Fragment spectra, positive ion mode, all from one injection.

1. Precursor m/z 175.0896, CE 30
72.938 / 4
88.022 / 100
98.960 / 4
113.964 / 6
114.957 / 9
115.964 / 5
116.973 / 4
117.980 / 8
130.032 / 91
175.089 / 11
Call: C7H15N2OS+; most likely C7H14N2OS as [M+H]+. No structure assigned. Confidence 0.89. tR 735 s.
Candidates for C7H14N2OS [M+H]+, with the chance of each: N,N-dimethylmorpholine-4-carbothioamide, CN(C)C(=S)N1CCOCC1, p=0.37; something else, p=0.63
Peak assignments: m/z 88.022 C3H6NS+ (loss of C4H9NO); m/z 130.032 C5H8NOS+ (loss of C2H7N); m/z 175.089 C7H15N2OS+ (precursor)

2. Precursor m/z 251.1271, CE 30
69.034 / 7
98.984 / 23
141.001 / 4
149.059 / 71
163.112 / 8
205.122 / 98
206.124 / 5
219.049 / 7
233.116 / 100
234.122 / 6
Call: Ion formula C14H19O4+; adduct and structure open. This ion alone may not settle the call. tR 737 s.

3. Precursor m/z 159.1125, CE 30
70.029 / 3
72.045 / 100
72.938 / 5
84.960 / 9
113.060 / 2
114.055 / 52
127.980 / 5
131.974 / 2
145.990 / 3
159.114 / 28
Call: [M+H]+ of C7H14N2O2; best candidate, uncertain: N,N-dimethylmorpholine-4-carboxamide, CN(C)C(=O)N1CCOCC1. Confidence 0.55. tR 738 s.
Candidates for C7H14N2O2 [M+H]+, with the chance of each: N,N-dimethylmorpholine-4-carboxamide, CN(C)C(=O)N1CCOCC1, p=0.55; something else, p=0.45
Peak assignments: m/z 72.045 C3H6NO+ (loss of C4H9NO); m/z 114.055 C5H8NO2+ (loss of C2H7N); m/z 159.114 C7H15N2O2+ (precursor)

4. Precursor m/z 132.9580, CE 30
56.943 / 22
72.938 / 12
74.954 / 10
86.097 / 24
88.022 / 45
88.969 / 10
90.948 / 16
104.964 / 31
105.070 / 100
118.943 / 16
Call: Likely inorganic or metal-containing ion. A better scan would help confirm this. Confidence 0.78. The spectrum may be mixed. tR 738 s.

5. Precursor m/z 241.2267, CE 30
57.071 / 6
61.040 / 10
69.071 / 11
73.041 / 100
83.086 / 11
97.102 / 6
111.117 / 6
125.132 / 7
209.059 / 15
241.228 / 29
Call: Tentative composition C14H29N2O+. Confidence 0.89. tR 738 s.
Peak assignments: m/z 57.071 C4H9+ (loss of C10H20N2O); m/z 69.071 C5H9+ (loss of C9H20N2O); m/z 73.041 C2H5N2O+ (loss of C12H24); m/z 83.086 C6H11+ (loss of C8H18N2O); m/z 97.102 C7H13+ (loss of C7H16N2O); m/z 111.117 C8H15+ (loss of C6H14N2O); m/z 125.132 C9H17+ (loss of C5H12N2O); m/z 241.228 C14H29N2O+ (precursor)

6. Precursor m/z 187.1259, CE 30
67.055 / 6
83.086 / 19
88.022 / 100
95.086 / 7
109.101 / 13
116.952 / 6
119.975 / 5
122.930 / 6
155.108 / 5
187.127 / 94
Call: C9H19N2S+; most likely C9H18N2S as [M+H]+. No structure assigned. Confidence 0.74. tR 738 s.
Candidates for C9H18N2S [M+H]+, with the chance of each: 3-cyclohexyl-1,1-dimethylthiourea, CN(C)C(=S)NC1CCCCC1, p=0.31; something else, p=0.69
Peak assignments: m/z 67.055 C5H7+ (loss of C4H12N2S); m/z 83.086 C6H11+ (loss of C3H8N2S); m/z 88.022 C3H6NS+ (loss of C6H13N); m/z 95.086 C7H11+ (loss of C2H8N2S); m/z 109.101 C8H13+ (loss of CH6N2S); m/z 187.127 C9H19N2S+ (precursor)

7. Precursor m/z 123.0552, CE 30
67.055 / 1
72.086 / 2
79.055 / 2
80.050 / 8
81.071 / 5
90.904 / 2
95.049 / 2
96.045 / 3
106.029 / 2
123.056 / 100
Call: [M+H]+ of C6H6N2O; probably Nicotinamide, NC(=O)c1cccnc1 or a near isomer. Confidence 0.71. tR 739 s.
Candidates for C6H6N2O [M+H]+, with the chance of each: Nicotinamide, NC(=O)c1cccnc1, p=0.43; Isonicotinamide, NC(=O)c1ccncc1, p=0.05; something else, p=0.52
Peak assignments: m/z 67.055 C5H7+ (loss of CN2O); m/z 80.050 C5H6N+ (loss of HNCO); m/z 96.045 C5H6NO+ (loss of HCN); m/z 106.029 C6H4NO+ (loss of NH3); m/z 123.056 C6H7N2O+ (precursor)

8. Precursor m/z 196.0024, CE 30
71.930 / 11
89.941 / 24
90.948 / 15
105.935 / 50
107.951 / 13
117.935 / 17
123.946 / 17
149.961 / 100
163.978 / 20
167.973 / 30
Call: Likely inorganic or metal-containing ion. Confidence 0.80. tR 740 s.

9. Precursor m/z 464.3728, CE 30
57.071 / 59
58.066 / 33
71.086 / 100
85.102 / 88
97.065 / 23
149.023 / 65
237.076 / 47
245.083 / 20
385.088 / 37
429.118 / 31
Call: Tentative composition C28H50NO4+. Confidence 0.76. tR 740 s.
Peak assignments: m/z 57.071 C4H9+; m/z 71.086 C5H11+; m/z 85.102 C6H13+; m/z 97.065 C6H9O+; m/z 149.023 C8H5O3+

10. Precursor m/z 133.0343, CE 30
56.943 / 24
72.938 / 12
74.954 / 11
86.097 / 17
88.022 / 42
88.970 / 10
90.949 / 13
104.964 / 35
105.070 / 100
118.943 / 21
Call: No confident match or formula. tR 740 s.

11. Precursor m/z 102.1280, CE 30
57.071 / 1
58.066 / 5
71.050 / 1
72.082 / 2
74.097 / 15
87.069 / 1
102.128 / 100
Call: Likely Triethylamine, CCN(CC)CC (C6H15N, [M+H]+). Likely class: Organonitrogen compounds. Confidence 0.77. tR 741 s.
Candidates for C6H15N [M+H]+, with the chance of each: Triethylamine, CCN(CC)CC, p=0.77; something else, p=0.23
Peak assignments: m/z 57.071 C4H9+ (loss of C2H7N); m/z 58.066 C3H8N+ (loss of C3H8); m/z 72.082 C4H10N+ (loss of C2H6); m/z 74.097 C4H12N+ (loss of C2H4); m/z 102.128 C6H16N+ (precursor)

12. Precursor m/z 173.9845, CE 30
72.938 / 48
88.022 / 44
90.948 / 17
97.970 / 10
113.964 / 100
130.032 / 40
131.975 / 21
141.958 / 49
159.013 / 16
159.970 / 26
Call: Likely inorganic or metal-containing ion. Confidence 0.80. tR 742 s.

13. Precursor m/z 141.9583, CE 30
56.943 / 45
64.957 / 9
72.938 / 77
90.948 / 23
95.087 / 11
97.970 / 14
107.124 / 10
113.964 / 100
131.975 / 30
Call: Likely inorganic or metal-containing ion. Confidence 0.80. tR 742 s.

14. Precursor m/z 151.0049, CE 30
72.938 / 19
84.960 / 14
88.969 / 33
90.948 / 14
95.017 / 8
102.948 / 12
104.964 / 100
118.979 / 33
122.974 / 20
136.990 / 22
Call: Likely inorganic or metal-containing ion. Confidence 0.80. tR 742 s.

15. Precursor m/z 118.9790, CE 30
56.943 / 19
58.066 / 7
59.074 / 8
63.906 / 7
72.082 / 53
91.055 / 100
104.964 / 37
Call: Likely inorganic or metal-containing ion. A better scan would help confirm this. Confidence 0.78. tR 742 s.

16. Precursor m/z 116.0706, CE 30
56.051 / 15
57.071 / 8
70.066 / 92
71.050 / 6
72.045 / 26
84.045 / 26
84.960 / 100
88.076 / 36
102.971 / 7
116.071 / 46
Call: C5H10NO2+; most likely C5H9NO2 as [M+H]+. No structure assigned. Confidence 0.76. tR 743 s.
Peak assignments: m/z 56.051 C3H6N+ (loss of C2H4O2); m/z 57.071 C4H9+ (loss of CHNO2); m/z 70.066 C4H8N+ (loss of CH2O2); m/z 71.050 C4H7O+ (loss of CH3NO); m/z 72.045 C3H6NO+ (loss of C2H4O); m/z 84.045 C4H6NO+ (loss of CH4O); m/z 88.076 C4H10NO+ (loss of CO); m/z 116.071 C5H10NO2+ (precursor)

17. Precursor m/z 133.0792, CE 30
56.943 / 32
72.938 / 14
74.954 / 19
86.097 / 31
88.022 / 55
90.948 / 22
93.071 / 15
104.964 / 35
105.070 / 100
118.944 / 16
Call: Tentative composition C5H13N2S+. Some main peaks are unassigned, so the spectrum may be mixed. tR 743 s.

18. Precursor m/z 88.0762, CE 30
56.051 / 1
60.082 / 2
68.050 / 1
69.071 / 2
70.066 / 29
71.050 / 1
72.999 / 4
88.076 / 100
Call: Ion formula C4H10NO+; adduct and structure open. Confidence 0.92. tR 743 s.
Candidates, with the chance of each: Diethanolamine, OCCNCCO as [M+H-H2O]+, p=0.28; 1,2-dimethylaziridin-2-ol, CN1CC1(C)O as [M+H]+, p=0.05; 2-(1-Aziridinyl)ethanol, OCCN1CC1 as [M+H]+, p=0.04; something else, p=0.63
Peak assignments: m/z 60.082 C3H10N+ (loss of CO); m/z 70.066 C4H8N+ (loss of H2O); m/z 88.076 C4H10NO+ (precursor)

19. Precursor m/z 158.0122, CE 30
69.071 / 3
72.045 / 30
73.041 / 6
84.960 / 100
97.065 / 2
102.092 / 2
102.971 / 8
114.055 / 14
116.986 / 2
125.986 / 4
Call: Unassigned. tR 743 s.

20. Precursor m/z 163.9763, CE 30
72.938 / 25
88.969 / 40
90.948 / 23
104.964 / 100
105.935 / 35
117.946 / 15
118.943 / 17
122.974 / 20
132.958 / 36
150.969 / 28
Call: Likely inorganic or metal-containing ion. Confidence 0.80. tR 743 s.

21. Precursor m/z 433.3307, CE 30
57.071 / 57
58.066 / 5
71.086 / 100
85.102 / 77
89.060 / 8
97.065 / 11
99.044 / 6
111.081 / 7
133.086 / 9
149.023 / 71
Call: C27H45O4+; most likely C27H44O4 as [M+H]+. No structure assigned. Confidence 0.91. tR 744 s.
Candidates for C27H44O4 [M+H]+, with the chance of each: CC(C)CCCCCCCOC(=O)c1ccccc1C(=O)OCCCCCCC(C)C, p=0.14; 2-O-decyl 1-O-nonyl benzene-1,2-dicarboxylate, CCCCCCCCCCOC(=O)c1ccccc1C(=O)OCCCCCCCCC, p=0.09; something else, p=0.77
Peak assignments: m/z 57.071 C4H9+; m/z 71.086 C5H11+; m/z 85.102 C6H13+; m/z 97.065 C6H9O+; m/z 99.044 C5H7O2+; m/z 111.081 C7H11O+

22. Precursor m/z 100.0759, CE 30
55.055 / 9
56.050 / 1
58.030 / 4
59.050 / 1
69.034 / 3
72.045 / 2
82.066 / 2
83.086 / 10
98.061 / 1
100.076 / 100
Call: Tentative composition C5H10NO+. Confidence 0.85. tR 744 s.
Peak assignments: m/z 55.055 C4H7+ (loss of CH3NO); m/z 56.050 C3H6N+ (loss of C2H4O); m/z 58.030 C2H4NO+ (loss of C3H6); m/z 59.050 C3H7O+ (loss of C2H3N); m/z 69.034 C4H5O+ (loss of CH5N); m/z 72.045 C3H6NO+ (loss of C2H4); m/z 82.066 C5H8N+ (loss of H2O); m/z 100.076 C5H10NO+ (precursor)

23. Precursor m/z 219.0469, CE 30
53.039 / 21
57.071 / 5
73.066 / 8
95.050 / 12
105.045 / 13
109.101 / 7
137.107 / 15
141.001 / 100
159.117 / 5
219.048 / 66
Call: Likely Diphenylsulfone, O=S(=O)(c1ccccc1)c1ccccc1 (C12H10O2S, [M+H]+). Confidence 0.90. tR 744 s.
Candidates for C12H10O2S [M+H]+, with the chance of each: Diphenylsulfone, O=S(=O)(c1ccccc1)c1ccccc1, p=0.90; something else, p=0.10
Peak assignments: m/z 53.039 C4H5+ (loss of C8H6O2S); m/z 95.050 C6H7O+ (loss of C6H4OS); m/z 141.001 C6H5O2S+ (piece *S(=O)(=O)c1ccccc1); m/z 219.048 C12H11O2S+ (precursor)

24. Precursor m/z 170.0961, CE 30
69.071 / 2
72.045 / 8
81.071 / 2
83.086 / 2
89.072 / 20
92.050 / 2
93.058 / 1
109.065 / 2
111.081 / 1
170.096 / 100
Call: Ion formula C12H12N+; adduct and structure open. tR 746 s.

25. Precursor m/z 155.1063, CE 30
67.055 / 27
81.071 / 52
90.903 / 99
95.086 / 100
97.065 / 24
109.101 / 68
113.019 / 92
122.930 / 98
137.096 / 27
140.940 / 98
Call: C9H15O2+; most likely C9H14O2 as [M+H]+. No structure assigned. tR 746 s.

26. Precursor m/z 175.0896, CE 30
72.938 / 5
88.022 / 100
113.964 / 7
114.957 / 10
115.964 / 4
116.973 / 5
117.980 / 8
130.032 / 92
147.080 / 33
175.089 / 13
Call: C7H15N2OS+; most likely C7H14N2OS as [M+H]+. No structure assigned. Confidence 0.86. tR 746 s.
Candidates for C7H14N2OS [M+H]+, with the chance of each: N,N-dimethylmorpholine-4-carbothioamide, CN(C)C(=S)N1CCOCC1, p=0.36; something else, p=0.64
Peak assignments: m/z 88.022 C3H6NS+ (loss of C4H9NO); m/z 130.032 C5H8NOS+ (loss of C2H7N); m/z 175.089 C7H15N2OS+ (precursor)

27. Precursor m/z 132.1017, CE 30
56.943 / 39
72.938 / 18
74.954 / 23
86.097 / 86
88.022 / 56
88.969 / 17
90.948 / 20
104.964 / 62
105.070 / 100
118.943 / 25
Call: Ion formula C6H14NO2+; adduct and structure open. Some main peaks are unassigned, so the spectrum may be mixed. tR 746 s.

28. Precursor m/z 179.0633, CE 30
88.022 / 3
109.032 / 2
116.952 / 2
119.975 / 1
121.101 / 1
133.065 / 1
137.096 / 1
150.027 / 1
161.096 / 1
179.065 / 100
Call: Unassigned. tR 747 s.

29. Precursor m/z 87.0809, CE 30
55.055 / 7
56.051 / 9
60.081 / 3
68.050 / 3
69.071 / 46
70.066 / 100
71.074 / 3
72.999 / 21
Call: Precursor loses H2O to 69.071. By mass alone: 69.071 C5H9+. tR 747 s.

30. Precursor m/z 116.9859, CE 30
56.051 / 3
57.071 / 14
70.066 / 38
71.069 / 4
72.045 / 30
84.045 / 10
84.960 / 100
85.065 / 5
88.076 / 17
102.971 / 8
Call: Precursor loses CH4O to 84.960. tR 747 s.

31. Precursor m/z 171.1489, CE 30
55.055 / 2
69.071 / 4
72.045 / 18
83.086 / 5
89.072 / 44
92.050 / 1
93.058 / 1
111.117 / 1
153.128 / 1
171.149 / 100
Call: [M+H]+ of C9H18N2O; best candidate, uncertain: 3-Cyclohexyl-1,1-dimethylurea, CN(C)C(=O)NC1CCCCC1. Confidence 0.65. tR 748 s.
Candidates for C9H18N2O [M+H]+, with the chance of each: 3-Cyclohexyl-1,1-dimethylurea, CN(C)C(=O)NC1CCCCC1, p=0.65; something else, p=0.35
Peak assignments: m/z 69.071 C5H9+ (loss of C4H10N2O); m/z 72.045 C3H6NO+ (loss of C6H13N); m/z 83.086 C6H11+ (loss of C3H8N2O); m/z 89.072 C3H9N2O+ (loss of C6H10); m/z 171.149 C9H19N2O+ (precursor)

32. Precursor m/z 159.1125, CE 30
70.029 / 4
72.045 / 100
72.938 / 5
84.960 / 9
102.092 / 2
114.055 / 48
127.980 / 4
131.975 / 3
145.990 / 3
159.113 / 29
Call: [M+H]+ of C7H14N2O2; best candidate, uncertain: N,N-dimethylmorpholine-4-carboxamide, CN(C)C(=O)N1CCOCC1. Confidence 0.55. tR 748 s.
Candidates for C7H14N2O2 [M+H]+, with the chance of each: N,N-dimethylmorpholine-4-carboxamide, CN(C)C(=O)N1CCOCC1, p=0.55; something else, p=0.45
Peak assignments: m/z 72.045 C3H6NO+ (loss of C4H9NO); m/z 114.055 C5H8NO2+ (loss of C2H7N); m/z 159.113 C7H15N2O2+ (precursor)

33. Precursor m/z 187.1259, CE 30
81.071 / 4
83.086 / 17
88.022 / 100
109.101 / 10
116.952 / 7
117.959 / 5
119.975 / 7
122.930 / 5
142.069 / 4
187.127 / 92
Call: [M+H]+ of C9H18N2S; best candidate, uncertain: 3-cyclohexyl-1,1-dimethylthiourea, CN(C)C(=S)NC1CCCCC1. Confidence 0.60. tR 749 s.
Candidates for C9H18N2S [M+H]+, with the chance of each: 3-cyclohexyl-1,1-dimethylthiourea, CN(C)C(=S)NC1CCCCC1, p=0.60; something else, p=0.40
Peak assignments: m/z 81.071 C6H9+ (loss of C3H10N2S); m/z 83.086 C6H11+ (loss of C3H8N2S); m/z 88.022 C3H6NS+ (loss of C6H13N); m/z 109.101 C8H13+ (loss of CH6N2S); m/z 142.069 C7H12NS+ (loss of C2H7N); m/z 187.127 C9H19N2S+ (precursor)

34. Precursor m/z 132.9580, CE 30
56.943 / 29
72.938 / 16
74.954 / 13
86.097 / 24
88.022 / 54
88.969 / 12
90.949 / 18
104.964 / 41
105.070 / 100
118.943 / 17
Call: Likely inorganic or metal-containing ion. A better scan would help confirm this. Confidence 0.78. The spectrum may be mixed. tR 750 s.

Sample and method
Source: Homo sapiens
Mass spectrometer: Agilent 6545 QTOF
Material: breast cancer cells
Genotype: control (empty vector)
Strain: MDA-MB-231
Extract: 80% methanol
This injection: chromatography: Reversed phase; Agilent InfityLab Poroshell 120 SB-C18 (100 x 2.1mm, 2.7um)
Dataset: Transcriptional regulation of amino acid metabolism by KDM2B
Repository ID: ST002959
